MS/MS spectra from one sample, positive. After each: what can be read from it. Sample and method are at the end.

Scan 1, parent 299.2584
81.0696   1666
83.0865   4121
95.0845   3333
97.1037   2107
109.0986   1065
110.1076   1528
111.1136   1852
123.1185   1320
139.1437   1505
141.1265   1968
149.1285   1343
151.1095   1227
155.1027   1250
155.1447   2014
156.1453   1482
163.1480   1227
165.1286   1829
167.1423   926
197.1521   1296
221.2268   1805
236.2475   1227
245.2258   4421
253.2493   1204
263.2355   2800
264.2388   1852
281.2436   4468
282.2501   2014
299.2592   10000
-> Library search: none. No confident formula. Precursor loses 2 H2O to 263.2355, 3 H2O to 245.2258. Small ions: 95.0845 C7H11+, 81.0696 C6H9+. Elutes at 320 s.

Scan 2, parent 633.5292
91.0569   359
95.0836   562
97.1006   426 (C7H13+)
111.1165   494 (C8H15+)
121.0982   352
135.1219   377
137.0956   834 (C9H13O+)
139.1126   396
149.0585   10000 (C9H9O2+)
150.0634   1125
183.1404   346
193.1606   470
245.2169   451
263.2350   2484 (C18H31O+)
264.2384   927
281.2157   729
281.2476   4504 (C18H33O2+)
282.2506   1180
299.2571   6655 (C18H35O3+)
300.2607   1675
315.1237   933
316.1228   352
317.1727   321
317.2632   1050
318.2729   365
334.0950   519
337.1048   921
631.3393   346
-> Ion formula probably C36H73O8+. Estimated probability 0.67. Elutes at 321 s.

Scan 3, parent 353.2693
79.0543   903 (C6H7+)
81.0691   1271 (C6H9+)
93.0677   1026
94.0734   858
95.0846   2083 (C7H11+)
97.1009   720 (C7H13+)
99.0804   704 (C6H11O+)
105.0685   628 (C8H9+)
107.0873   1271
121.1020   735
131.0872   797
133.0623   567
133.1015   827 (C10H13+)
135.1221   612
149.1316   1225 (C11H17+)
177.1654   612
187.1517   704
219.1903   536
243.2090   2236 (C18H27+)
249.1450   735
251.1658   628
261.2209   10000 (C18H29O+ (C3H8O3 lost))
262.2252   1301
279.2299   1194 (C18H31O2+ (C3H6O2 lost))
335.2601   1577
337.1559   689
351.2066   1179
353.2654   4563 (C21H37O4+ precursor)
-> C21H37O4+; most likely C21H36O4 as [M+H]+. No structure assigned. Estimated probability 0.76. Elutes at 323 s.

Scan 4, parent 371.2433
79.0590   103
83.0854   140 (C6H11+)
97.1017   517 (C7H13+)
98.1032   176
105.0301   119
107.0849   246 (C8H11+)
109.1027   283
125.0950   1194 (C8H13O+)
127.1115   1553 (C8H15O+)
135.0797   100 (C9H11O+)
143.0988   116
149.1004   125
171.1006   517 (C9H15O3+)
183.1461   122
189.1120   2048 (C9H17O4+)
191.1027   112
203.1068   152 (C13H15O2+)
227.1259   504 (C12H19O4+)
245.0704   146
245.1346   155
269.1485   103
294.1506   116
313.1243   103
319.1115   131
333.2481   164
369.2605   176
369.3002   112
371.2431   10000 (C20H35O6+ precursor)
-> Ion formula probably C20H35O6+. This scan alone may not settle the call. Estimated probability 0.78. Elutes at 325 s.

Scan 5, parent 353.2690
79.0539   681 (C6H7+)
81.0691   1255 (C6H9+)
93.0676   835
95.0856   1437 (C7H11+)
107.0855   625 (C8H11+)
109.1021   784
113.0958   432 (C7H13O+)
121.1001   1454 (C9H13+)
131.0860   846 (C10H11+)
133.1034   818
135.1166   1448 (C10H15+)
137.1329   585 (C10H17+)
145.0981   505
149.1306   1448
159.1159   591 (C12H15+)
163.1484   1227 (C12H19+)
173.1340   1068
177.1653   534
187.1491   954
201.1617   540
233.0780   7842
233.2261   1124 (C17H29+)
234.0829   471
243.2117   2766
261.2211   10000 (C18H29O+ (C3H8O3 lost))
262.2246   1403
335.2551   732 (C21H35O3+ (H2O lost))
353.2694   4480 (C21H37O4+ precursor)
-> Probably MG 18:3, C21H36O4, as [M+H]+. Estimated probability 0.80. Elutes at 327 s.

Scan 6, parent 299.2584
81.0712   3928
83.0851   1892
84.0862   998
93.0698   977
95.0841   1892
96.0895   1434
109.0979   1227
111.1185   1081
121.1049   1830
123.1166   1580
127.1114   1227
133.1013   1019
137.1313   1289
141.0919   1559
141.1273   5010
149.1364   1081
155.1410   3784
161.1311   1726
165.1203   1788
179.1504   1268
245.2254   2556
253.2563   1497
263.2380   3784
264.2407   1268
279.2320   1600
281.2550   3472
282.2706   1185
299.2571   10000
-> Ion formula C18H35O3+; adduct and structure open. Elutes at 327 s.

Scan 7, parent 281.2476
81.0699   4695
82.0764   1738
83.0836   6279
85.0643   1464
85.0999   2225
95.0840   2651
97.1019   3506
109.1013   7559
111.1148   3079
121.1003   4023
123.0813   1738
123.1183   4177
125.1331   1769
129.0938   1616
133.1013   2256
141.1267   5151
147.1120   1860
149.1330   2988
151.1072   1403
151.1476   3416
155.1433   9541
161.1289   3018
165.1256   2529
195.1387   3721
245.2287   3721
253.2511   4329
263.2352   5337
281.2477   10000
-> Ion formula C18H33O2+; adduct and structure open. Elutes at 328 s.

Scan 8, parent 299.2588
81.0696   1193 (C6H9+)
83.0860   2336 (C6H11+)
85.1006   576 (C6H13+)
95.0839   974
97.1009   2177 (C7H13+)
111.1168   726 (C8H15+)
123.1156   855 (C9H15+)
125.1303   756
133.1009   537 (C10H13+)
139.1116   666 (C9H15O+)
139.1481   745 (C10H19+)
141.1277   1442 (C9H17O+)
147.1186   825
151.1108   845 (C10H15O+)
155.1432   2097 (C10H19O+)
156.1564   507
161.1352   497
167.1391   497
185.1529   626 (C11H21O2+)
195.1412   616
245.2270   1053
246.2255   905
253.2464   855
263.2356   2147 (C18H31O+ (2 H2O lost))
264.2397   735
281.2493   2316
283.1912   944
299.2590   10000 (C18H35O3+ precursor)
-> C18H35O3+; most likely C18H34O3 as [M+H]+. No structure assigned. Estimated probability 0.72. Elutes at 328 s.
Chance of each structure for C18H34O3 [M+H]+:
FA 18:1+1O, CCCCCCCCC1OC1CCCCCCCC(=O)O, p=13%
9-Oxooctadecanoic acid, CCCCCCCCCC(=O)CCCCCCCC(=O)O, p=4%
10-Oxooctadecanoic acid, CCCCCCCCC(=O)CCCCCCCCC(=O)O, p=4%
something else, p=79%

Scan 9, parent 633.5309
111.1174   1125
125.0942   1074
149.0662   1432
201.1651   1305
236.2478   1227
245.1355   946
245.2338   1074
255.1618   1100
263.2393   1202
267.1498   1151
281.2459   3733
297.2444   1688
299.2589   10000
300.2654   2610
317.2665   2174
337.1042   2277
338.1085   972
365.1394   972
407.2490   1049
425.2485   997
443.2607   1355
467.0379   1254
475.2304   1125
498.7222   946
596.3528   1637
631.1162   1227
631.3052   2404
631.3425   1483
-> Ion formula C36H73O8+; adduct and structure open. This scan alone may not settle the call. Elutes at 329 s.

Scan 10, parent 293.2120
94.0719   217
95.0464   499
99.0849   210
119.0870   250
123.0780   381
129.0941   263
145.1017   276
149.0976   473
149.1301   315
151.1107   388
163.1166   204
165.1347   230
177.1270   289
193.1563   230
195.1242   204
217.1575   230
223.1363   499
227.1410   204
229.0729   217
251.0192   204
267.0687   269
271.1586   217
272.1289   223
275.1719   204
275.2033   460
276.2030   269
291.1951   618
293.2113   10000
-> Ion formula probably C18H29O3+. Elutes at 329 s.

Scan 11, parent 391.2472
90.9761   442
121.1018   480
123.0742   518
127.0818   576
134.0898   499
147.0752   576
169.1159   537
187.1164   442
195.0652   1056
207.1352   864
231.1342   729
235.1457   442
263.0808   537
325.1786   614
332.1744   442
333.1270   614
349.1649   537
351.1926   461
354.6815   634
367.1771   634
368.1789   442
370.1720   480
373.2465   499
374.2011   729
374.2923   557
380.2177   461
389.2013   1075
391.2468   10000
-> Ion formula probably C21H36NaO5+. This scan alone may not settle the call. Elutes at 329 s.

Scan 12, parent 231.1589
101.0232   10000 (C4H5O3+)
119.0372   396
157.0842   1398
158.0789   264
175.0952   462 (C8H15O4+ (C4H8 lost))
206.9355   253
220.1006   297
-> Tentatively Dibutyl succinate, CCCCOC(=O)CCC(=O)OCCCC (C12H22O4, [M+H]+). This scan alone may not settle the call. Estimated probability 0.69. Elutes at 333 s.
Chance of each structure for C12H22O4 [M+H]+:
Dibutyl succinate, CCCCOC(=O)CCC(=O)OCCCC, p=69%
Diisobutyl succinate, CC(C)COC(=O)CCC(=O)OCC(C)C, p=4%
something else, p=27%

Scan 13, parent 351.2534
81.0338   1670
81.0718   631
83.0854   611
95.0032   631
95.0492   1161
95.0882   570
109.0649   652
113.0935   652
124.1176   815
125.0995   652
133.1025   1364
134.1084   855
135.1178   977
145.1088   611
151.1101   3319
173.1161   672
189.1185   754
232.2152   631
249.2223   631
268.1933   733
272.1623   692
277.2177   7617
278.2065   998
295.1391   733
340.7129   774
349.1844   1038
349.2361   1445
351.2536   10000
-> Ion formula probably C21H35O4+. Elutes at 338 s.

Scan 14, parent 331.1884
81.0672   173
105.0333   200
106.0360   147
109.0987   154
111.1135   220
119.0477   514 (C8H7O+)
120.0520   160
140.1134   194
149.0599   5562 (C9H9O2+)
150.0673   134
163.0376   173
163.0692   280
166.0347   140
187.1110   127
194.1211   300
199.0989   227
225.1093   180
238.2208   173
240.2740   227
241.1015   300
246.1614   147
255.2310   113
279.2306   127
289.1380   214
313.2609   360
329.1699   294
329.2546   154
331.1874   10000 (C20H27O4+ precursor)
-> Ion formula probably C20H27O4+. This scan alone may not settle the call. Estimated probability 0.87. Elutes at 338 s.

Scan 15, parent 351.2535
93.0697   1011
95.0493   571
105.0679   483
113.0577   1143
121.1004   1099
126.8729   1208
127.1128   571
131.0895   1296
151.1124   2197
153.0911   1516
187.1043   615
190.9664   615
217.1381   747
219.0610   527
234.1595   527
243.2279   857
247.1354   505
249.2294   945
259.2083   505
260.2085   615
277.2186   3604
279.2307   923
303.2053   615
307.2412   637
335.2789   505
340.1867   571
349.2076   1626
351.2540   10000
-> Ion formula probably C21H35O4+. Elutes at 339 s.

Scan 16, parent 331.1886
91.0566   299
105.0310   346
119.0514   227
120.0319   239
123.1189   239
137.1280   454
145.0349   311
149.0600   10000 (C9H9O2+)
150.0636   1278
151.0671   358
163.0731   370
176.0951   323
187.1495   287
189.1030   334
215.0258   358
219.1747   406 (C15H23O+)
240.2672   323
250.2177   275
258.1358   239
261.0976   334
268.8922   299
269.1689   430
289.0408   287
295.1959   275
324.1527   275
329.1611   346
329.1982   382
331.1898   7002 (C20H27O4+ precursor)
-> Ion formula probably C20H27O4+. This scan alone may not settle the call. Estimated probability 0.87. Elutes at 339 s.

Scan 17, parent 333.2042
77.0394   241
81.0659   241
99.1165   241
105.0323   757 (C7H5O+)
106.0385   264
111.1171   424 (C8H15+)
149.0597   10000 (C9H9O2+)
150.0632   1044
151.1069   298
159.1183   298
163.1479   287
183.1412   252
185.1539   287
211.9449   241
219.2129   241
225.0803   275
249.0420   275
263.0661   264
269.2017   310
287.1268   264
289.0818   298
296.2458   275
313.2791   310
316.1068   252
324.1546   367
329.8396   275
331.1861   2477
333.2064   7432 (C20H29O4+ precursor)
-> Ion formula probably C20H29O4+. This scan alone may not settle the call. Estimated probability 0.76. Elutes at 340 s.

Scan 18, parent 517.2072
93.0684   309
105.0360   904
125.1007   326
149.0599   10000 (C9H9O2+)
150.0635   724
161.1008   374
163.1472   252
175.1088   236
193.0862   1653 (C11H13O3+)
194.0867   546
195.0927   252
214.1192   236
217.1440   236
227.1300   456
233.0789   285
235.0855   261
277.0543   244
296.2227   269
307.1178   872 (C16H19O6+)
324.2042   277
334.1033   285
347.0198   269
351.1489   977
383.2381   269
461.2059   277
471.3139   285
515.1969   252
515.3055   709
-> Ion formula probably C27H33O10+. This scan alone may not settle the call. Estimated probability 0.78. Elutes at 341 s.

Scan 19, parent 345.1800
105.0296   276 (C2H5N2O3+)
107.0859   243 (C8H11+)
125.0488   162
125.0941   128
125.1275   175
131.0327   222 (C5H7O4+)
135.1193   270
143.1259   121
148.1136   169
151.1114   155 (C10H15O+)
163.0751   3379 (C10H11O2+)
163.1520   135
164.0778   351
171.0295   135
181.0852   155 (C10H13O3+)
193.1713   128
203.0333   391 (C11H7O4+)
215.0432   148 (C11H7N2O3+)
237.2233   135
255.2337   142
259.1648   135
281.2219   148
289.1151   384
307.2727   142
325.1438   162
343.1440   216
343.1907   128
345.1802   10000 (C19H25N2O4+ precursor)
-> C19H25N2O4+; most likely C19H24N2O4 as [M+H]+. No structure assigned. This scan alone may not settle the call. Estimated probability 0.77. Elutes at 341 s.

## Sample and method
Source: Homo sapiens
Instrument: maXis
Preparation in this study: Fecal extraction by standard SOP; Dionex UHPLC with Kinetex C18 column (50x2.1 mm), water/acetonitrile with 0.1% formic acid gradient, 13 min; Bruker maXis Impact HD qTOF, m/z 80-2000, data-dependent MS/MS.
This injection: material: feces
Data set: Danone fermentation study
